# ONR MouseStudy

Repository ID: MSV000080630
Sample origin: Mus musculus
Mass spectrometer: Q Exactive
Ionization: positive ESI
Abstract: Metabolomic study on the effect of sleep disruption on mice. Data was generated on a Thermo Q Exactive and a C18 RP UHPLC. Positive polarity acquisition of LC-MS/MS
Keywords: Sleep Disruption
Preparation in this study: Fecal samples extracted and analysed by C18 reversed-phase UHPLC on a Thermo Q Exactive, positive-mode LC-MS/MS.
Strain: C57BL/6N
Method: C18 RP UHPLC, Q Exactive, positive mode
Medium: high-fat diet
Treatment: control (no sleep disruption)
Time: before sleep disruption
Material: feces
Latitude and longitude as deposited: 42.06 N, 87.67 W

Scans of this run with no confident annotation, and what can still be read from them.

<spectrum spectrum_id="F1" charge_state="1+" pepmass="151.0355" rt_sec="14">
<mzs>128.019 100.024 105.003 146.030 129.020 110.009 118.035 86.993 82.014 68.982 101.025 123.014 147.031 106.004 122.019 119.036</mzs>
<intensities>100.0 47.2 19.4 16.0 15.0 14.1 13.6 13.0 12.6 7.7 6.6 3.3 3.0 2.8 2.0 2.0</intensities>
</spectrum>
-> Probably not a sample metabolite as such: magnesium adduct ion, MgC5H7N2O2+.

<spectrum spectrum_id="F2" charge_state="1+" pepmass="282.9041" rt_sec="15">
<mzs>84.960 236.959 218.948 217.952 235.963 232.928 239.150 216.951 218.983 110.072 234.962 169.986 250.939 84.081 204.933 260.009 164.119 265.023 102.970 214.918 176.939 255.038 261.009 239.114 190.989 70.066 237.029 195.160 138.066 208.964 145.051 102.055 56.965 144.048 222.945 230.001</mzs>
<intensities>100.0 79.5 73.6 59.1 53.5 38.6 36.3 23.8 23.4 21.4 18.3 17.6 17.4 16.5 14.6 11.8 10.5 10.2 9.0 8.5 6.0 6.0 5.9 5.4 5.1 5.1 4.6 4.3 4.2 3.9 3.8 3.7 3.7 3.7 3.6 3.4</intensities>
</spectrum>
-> Reads as inorganic or metal-containing ion.

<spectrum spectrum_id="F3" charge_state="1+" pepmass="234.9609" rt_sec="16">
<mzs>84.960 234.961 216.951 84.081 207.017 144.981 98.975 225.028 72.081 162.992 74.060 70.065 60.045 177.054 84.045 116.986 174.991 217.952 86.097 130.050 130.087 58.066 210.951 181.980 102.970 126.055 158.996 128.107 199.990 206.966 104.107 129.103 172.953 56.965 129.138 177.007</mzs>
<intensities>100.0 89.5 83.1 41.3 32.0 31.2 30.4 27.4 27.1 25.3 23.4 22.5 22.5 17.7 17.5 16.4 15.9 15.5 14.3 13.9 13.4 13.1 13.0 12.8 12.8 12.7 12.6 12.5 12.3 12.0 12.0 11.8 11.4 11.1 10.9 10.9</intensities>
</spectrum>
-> Probably not a sample metabolite as such: calcium adduct ion, CaC8H5NO3S+.

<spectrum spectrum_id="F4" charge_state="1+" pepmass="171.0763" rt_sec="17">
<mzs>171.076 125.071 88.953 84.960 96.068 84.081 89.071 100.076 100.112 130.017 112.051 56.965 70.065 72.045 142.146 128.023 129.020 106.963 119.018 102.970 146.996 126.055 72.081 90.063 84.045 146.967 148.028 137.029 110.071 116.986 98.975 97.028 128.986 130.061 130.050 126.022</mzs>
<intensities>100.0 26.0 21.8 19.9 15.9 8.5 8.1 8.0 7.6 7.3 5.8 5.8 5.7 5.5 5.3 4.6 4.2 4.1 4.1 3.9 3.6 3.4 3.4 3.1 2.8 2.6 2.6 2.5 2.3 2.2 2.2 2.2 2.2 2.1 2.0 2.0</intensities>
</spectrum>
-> Ion formula probably C7H11N2O3+. This spectrum alone may not be enough to confirm it.

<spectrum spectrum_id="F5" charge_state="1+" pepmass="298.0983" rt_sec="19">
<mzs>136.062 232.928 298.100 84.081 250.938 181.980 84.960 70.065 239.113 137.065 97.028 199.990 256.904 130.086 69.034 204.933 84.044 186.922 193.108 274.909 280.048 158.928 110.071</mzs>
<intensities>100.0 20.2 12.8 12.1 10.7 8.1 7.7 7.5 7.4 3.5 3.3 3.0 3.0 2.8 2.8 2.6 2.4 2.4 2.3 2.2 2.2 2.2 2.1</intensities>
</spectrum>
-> Fragments with one fitting formula: 84.081 C5H10N+, 70.065 C4H8N+.

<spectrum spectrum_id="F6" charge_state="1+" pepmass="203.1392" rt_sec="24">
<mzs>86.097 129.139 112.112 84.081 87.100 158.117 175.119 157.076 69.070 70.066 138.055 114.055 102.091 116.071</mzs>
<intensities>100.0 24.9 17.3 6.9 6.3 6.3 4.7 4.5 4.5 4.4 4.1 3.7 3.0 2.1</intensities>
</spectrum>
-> Ion formula probably C9H19N2O3+. This spectrum alone may not be enough to confirm it.
Peaks:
  69.070: C5H9+ (loss of C4H10N2O3)
  70.066: C4H8N+ (loss of C5H11NO3)
  84.081: C5H10N+ (loss of C4H9NO3)
  86.097: C5H12N+ (loss of C4H7NO3)
  112.112: C7H14N+ (loss of C2H5NO3)
  129.139: C7H17N2+ (loss of C2H2O3)
  158.117: C8H16NO2+ (loss of CH3NO)

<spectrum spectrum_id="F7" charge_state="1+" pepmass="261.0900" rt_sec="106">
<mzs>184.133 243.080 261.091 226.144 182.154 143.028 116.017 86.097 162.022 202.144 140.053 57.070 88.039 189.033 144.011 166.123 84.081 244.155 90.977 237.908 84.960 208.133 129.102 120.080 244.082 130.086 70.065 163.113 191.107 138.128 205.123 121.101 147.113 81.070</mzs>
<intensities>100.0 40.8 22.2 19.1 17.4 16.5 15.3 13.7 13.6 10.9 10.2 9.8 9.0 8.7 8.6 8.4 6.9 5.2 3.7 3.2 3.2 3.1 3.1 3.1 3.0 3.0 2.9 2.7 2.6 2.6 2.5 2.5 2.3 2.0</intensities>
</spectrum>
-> Ion formula probably C10H17N2O4S+. This spectrum alone may not be enough to confirm it.

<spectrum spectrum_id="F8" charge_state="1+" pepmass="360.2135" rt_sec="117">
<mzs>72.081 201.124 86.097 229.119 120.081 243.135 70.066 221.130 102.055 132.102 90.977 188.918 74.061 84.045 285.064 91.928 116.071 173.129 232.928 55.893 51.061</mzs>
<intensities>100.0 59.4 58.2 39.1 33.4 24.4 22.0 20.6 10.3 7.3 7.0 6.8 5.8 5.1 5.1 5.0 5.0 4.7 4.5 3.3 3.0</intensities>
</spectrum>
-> Ion formula probably C16H30N3O6+. This spectrum alone may not be enough to confirm it.
Peaks:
  70.066: C4H8N+
  72.081: C4H10N+
  74.061: C3H8NO+
  84.045: C4H6NO+
  86.097: C5H12N+
  102.055: C4H8NO2+
  116.071: C5H10NO2+
  120.081: C8H10N+
  132.102: C6H14NO2+
  173.129: C8H17N2O2+ (loss of C8H13NO4)
  201.124: C9H17N2O3+ (loss of C7H13NO3)
  229.119: C10H17N2O4+ (loss of C6H13NO2)
  243.135: C11H19N2O4+ (loss of C5H11NO2)

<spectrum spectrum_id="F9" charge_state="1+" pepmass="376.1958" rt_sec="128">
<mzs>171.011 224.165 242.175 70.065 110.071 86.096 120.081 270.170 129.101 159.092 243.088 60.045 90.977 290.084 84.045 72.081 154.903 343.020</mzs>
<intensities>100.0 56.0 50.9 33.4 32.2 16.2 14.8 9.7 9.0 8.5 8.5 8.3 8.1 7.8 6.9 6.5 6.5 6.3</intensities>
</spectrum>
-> Fragments with one fitting formula: 120.081 C8H10N+, 110.071 C5H8N3+, 86.096 C5H12N+, 84.045 C4H6NO+, 72.081 C4H10N+, 70.065 C4H8N+, 60.045 C2H6NO+.

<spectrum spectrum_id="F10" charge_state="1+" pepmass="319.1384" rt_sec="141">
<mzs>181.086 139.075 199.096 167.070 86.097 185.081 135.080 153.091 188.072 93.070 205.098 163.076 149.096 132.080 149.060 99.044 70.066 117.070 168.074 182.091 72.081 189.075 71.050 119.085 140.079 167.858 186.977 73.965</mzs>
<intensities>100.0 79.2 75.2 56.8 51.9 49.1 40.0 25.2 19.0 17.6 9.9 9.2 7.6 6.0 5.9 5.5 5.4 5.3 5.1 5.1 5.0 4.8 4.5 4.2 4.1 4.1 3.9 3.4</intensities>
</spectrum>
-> Losses from the precursor: C6H12O6 to 139.075. Fragments with one fitting formula: 153.091 C9H13O2+, 149.096 C10H13O+, 132.080 C9H10N+, 117.070 C9H9+, 99.044 C5H7O2+, 93.070 C7H9+, 86.097 C5H12N+, 70.066 C4H8N+.

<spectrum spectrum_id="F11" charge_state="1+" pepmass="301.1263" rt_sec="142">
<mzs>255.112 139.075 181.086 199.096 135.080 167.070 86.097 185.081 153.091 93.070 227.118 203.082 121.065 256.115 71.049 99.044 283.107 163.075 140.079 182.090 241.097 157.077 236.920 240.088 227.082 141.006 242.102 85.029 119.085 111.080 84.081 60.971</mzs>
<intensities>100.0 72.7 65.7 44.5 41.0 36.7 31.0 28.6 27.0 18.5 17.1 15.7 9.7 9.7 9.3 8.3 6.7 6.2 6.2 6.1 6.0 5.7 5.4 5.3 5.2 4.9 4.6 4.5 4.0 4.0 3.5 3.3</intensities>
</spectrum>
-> Fragments with one fitting formula: 157.077 C10H9N2+, 99.044 C5H7O2+, 93.070 C7H9+, 86.097 C5H12N+, 71.049 C4H7O+.

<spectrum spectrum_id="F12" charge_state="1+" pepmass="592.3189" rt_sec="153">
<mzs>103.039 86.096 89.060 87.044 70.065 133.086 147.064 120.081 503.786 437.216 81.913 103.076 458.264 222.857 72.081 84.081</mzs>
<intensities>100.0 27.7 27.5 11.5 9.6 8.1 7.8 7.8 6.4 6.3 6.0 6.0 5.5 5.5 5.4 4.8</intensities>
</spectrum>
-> Fragments with one fitting formula: 133.086 C6H13O3+, 120.081 C8H10N+, 103.076 C5H11O2+, 103.039 C4H7O3+, 89.060 C4H9O2+, 87.044 C4H7O2+, 86.096 C5H12N+, 72.081 C4H10N+, 70.065 C4H8N+.

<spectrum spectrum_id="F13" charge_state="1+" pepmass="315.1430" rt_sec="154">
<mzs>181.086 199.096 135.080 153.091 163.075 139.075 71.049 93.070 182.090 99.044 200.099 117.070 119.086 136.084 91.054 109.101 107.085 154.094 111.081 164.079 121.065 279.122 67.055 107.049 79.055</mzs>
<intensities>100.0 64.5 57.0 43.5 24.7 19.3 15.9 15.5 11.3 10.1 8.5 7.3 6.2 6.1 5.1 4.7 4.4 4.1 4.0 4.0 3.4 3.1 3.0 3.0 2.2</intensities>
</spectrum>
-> Ion formula probably C15H23O7+. Another ion of the same compound would help confirm this.
Peaks:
  71.049: C4H7O+
  91.054: C7H7+
  93.070: C7H9+
  99.044: C5H7O2+
  107.085: C8H11+
  109.101: C8H13+
  111.081: C7H11O+
  117.070: C9H9+ (loss of C6H14O7)
  119.086: C9H11+ (loss of C6H12O7)
  135.080: C9H11O+ (loss of C6H12O6)
  139.075: C8H11O2+ (loss of C7H12O5)
  153.091: C9H13O2+ (loss of C6H10O5)
  163.075: C10H11O2+ (loss of C5H12O5)
  181.086: C10H13O3+ (loss of C5H10O4)
  199.096: C10H15O4+ (loss of C5H8O3)

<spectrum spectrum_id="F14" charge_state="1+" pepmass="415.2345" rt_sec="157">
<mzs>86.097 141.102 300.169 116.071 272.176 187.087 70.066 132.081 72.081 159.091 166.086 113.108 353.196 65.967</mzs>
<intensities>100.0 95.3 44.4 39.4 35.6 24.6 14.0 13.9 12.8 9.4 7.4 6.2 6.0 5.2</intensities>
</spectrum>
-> [M+H]+ of C22H30N4O4; a weak lead is CC(C)CC(N)C(=O)NC(Cc1c[nH]c2ccccc12)C(=O)N1CCCC1C(=O)O or something close to it. Likely class: Carboxylic acids and derivatives.
Peaks:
  70.066: C4H8N+
  72.081: C4H10N+
  86.097: C5H12N+
  113.108: C6H13N2+
  116.071: C5H10NO2+
  132.081: C9H10N+
  141.102: C7H13N2O+
  159.091: C10H11N2+
  166.086: C9H12NO2+
  187.087: C11H11N2O+
  272.176: C16H22N3O+ (loss of C6H9NO3)
  353.196: C20H25N4O2+ (loss of C2H6O2)
Ranked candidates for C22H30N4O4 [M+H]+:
  0.35 CC(C)CC(N)C(=O)NC(Cc1c[nH]c2ccccc12)C(=O)N1CCCC1C(=O)O
  0.06 CCC(C)C(N)C(=O)NC(Cc1c[nH]c2ccccc12)C(=O)N1CCCC1C(=O)O
  0.03 CCC(C)C(NC(=O)C(N)Cc1c[nH]c2ccccc12)C(=O)N1CCCC1C(=O)O
  0.56 other

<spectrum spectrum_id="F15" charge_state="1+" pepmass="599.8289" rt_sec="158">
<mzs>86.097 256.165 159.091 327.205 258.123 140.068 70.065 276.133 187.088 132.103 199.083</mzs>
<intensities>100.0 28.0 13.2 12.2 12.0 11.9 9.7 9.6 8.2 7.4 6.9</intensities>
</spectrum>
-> Fragments with one fitting formula: 159.091 C10H11N2+, 86.097 C5H12N+, 70.065 C4H8N+.
